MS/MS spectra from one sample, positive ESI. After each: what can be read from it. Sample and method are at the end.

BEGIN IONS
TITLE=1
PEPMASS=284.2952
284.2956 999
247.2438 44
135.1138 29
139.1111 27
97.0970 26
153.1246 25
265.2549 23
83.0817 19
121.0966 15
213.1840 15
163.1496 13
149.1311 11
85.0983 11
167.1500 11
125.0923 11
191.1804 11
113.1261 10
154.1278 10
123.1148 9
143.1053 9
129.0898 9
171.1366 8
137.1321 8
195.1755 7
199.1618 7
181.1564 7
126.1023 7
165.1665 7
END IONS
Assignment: Ion formula probably C18H38NO+. Elutes at 5.5 min.

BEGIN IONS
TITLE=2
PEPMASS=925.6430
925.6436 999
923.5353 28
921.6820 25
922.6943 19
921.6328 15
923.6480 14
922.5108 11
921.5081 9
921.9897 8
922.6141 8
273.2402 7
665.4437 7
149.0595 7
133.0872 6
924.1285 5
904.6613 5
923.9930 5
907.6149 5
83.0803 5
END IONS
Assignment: Ion formula probably C46H94NaO16+. Another ion of the same compound would help confirm this. Elutes at 5.6 min.

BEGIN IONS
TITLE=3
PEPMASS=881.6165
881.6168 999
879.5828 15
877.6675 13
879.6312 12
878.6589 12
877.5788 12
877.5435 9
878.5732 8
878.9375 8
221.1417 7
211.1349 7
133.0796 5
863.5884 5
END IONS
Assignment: Ion formula probably C44H90NaO15+. Another ion of the same compound would help confirm this. Elutes at 5.6 min.

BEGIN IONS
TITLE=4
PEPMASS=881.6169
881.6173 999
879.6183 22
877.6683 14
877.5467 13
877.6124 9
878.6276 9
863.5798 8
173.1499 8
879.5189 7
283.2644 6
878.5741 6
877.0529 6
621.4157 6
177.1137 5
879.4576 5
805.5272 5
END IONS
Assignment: Ion formula probably C44H90NaO15+. Another ion of the same compound would help confirm this. Elutes at 5.6 min.

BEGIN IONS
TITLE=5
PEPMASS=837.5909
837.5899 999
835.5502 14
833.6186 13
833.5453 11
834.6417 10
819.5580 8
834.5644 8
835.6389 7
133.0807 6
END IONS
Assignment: Ion formula probably C42H86NaO14+. Another ion of the same compound would help confirm this. Elutes at 5.6 min.

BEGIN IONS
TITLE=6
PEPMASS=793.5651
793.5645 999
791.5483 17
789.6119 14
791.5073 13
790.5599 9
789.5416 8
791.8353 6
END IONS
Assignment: Ion formula probably C40H82NaO13+. Another ion of the same compound would help confirm this. Elutes at 5.6 min.

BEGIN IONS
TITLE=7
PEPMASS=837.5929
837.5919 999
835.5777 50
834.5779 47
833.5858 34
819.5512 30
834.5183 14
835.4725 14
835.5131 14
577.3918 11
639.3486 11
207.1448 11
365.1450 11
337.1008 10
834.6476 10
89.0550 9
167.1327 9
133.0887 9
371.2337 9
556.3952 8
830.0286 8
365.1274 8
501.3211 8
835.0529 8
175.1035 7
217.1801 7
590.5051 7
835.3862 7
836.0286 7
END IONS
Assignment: Ion formula probably C42H86NaO14+. Another ion of the same compound would help confirm this. Elutes at 5.6 min.

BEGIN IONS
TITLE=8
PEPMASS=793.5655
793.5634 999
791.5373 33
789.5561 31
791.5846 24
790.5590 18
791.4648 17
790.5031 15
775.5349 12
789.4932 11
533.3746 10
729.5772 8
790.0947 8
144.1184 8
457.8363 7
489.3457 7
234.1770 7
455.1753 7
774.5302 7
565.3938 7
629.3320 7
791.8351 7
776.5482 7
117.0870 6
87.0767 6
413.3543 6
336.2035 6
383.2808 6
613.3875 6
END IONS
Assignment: Composition C40H82NaO13+; not identified further. Another ion of the same compound would help confirm this. Elutes at 5.6 min.

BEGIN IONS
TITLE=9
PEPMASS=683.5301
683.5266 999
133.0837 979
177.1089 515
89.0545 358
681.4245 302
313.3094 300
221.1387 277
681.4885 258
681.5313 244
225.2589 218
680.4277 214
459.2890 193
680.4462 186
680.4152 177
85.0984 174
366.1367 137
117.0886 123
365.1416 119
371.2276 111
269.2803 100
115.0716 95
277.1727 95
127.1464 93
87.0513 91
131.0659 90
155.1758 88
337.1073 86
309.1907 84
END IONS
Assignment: [M+H]+ of C36H74O11; probably CCCCCCCCCCCCCCCCOCCOCCOCCOCCOCCOCCOCCOCCOCCOCCO or a near isomer. Elutes at 5.6 min.

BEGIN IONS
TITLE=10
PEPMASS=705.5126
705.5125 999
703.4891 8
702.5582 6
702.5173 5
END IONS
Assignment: Ion formula probably C36H74NaO11+. Another ion of the same compound would help confirm this. Elutes at 5.6 min.

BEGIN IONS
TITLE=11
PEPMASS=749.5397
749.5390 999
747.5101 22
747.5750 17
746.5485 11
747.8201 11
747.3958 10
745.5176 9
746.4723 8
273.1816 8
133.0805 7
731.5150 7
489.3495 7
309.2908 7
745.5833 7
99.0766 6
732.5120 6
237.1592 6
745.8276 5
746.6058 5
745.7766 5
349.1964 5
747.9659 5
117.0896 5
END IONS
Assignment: Composition C38H78NaO12+; not identified further. Another ion of the same compound would help confirm this. Elutes at 5.6 min.

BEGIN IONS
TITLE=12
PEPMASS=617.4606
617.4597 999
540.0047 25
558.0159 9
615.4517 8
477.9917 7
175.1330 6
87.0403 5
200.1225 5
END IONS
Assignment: Ion formula probably C32H66NaO9+. Another ion of the same compound would help confirm this. Elutes at 5.7 min.

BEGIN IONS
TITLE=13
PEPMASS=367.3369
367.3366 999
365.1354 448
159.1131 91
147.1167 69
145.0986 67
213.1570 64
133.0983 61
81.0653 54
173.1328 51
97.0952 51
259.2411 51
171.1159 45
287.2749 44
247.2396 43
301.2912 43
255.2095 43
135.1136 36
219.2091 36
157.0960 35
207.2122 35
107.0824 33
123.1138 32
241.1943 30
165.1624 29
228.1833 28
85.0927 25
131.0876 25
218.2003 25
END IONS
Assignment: Ion formula probably C27H43+. Elutes at 5.7 min.

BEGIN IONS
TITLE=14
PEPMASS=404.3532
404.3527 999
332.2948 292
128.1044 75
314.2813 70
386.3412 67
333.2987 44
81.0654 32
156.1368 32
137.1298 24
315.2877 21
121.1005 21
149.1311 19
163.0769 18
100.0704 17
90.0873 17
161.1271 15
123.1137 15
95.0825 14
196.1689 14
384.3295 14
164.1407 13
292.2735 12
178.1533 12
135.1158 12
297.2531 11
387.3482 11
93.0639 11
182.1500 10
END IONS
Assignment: Ion formula probably C26H46NO2+. Elutes at 5.7 min.
Ranked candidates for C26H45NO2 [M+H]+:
  CC(O)(C1CCCCN1)C1CCC2C3CCC4CC(O)CCC4(C)C3CCC21C: 0.16
  CC(CCC(=O)N(C)C)C1CCC2C3CCC4CC(O)CCC4(C)C3CCC12C: 0.08
  none of these: 0.76
Peak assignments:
  404.3527: C26H46NO2+ (precursor)
  386.3412: C26H44NO+ loss of H2O
  332.2948: C22H38NO+ loss of C4H8O
  314.2813: C22H36N+ loss of C4H10O2
  196.1689: C12H22NO+
  156.1368: C9H18NO+
  149.1311: C11H17+
  135.1158: C10H15+
  121.1005: C9H13+

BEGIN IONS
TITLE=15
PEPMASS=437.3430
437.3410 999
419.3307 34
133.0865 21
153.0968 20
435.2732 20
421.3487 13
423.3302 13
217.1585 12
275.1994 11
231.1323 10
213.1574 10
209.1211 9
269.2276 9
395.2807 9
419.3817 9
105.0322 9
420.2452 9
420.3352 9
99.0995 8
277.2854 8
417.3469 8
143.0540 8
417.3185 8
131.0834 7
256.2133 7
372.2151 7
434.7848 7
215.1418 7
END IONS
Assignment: Ion formula probably C30H45O2+. A better scan would help confirm this. Elutes at 5.7 min.

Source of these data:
Species: Homo sapiens
MS platform: maXis
Material: skin
Clinical group: healthy
Project: DrugMetabolism
Keywords: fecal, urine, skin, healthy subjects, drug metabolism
